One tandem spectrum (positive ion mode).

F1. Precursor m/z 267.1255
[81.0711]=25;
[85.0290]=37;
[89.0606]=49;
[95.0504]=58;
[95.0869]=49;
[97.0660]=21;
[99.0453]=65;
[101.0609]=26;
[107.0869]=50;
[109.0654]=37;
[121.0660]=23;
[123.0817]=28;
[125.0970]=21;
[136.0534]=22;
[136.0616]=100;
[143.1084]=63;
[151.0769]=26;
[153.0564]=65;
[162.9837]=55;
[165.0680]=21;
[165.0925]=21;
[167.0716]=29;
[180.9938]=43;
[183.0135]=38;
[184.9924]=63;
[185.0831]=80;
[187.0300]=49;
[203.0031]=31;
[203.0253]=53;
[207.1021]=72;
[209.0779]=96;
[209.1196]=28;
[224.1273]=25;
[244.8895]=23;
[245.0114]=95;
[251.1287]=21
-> By mass alone: 109.0654 C7H9O+. Formula: undetermined. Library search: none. Eluted at 51 s.

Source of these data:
Source given for the study: environmental samples
Instrument: Q-Exactive
Preparation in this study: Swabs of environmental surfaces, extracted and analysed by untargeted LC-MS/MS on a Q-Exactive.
Setting: human habitat
Material: environmental swab
Dataset: MS Human Habitat Group 2
Keywords: Human habitat, metabolomics, meta-metabolomics
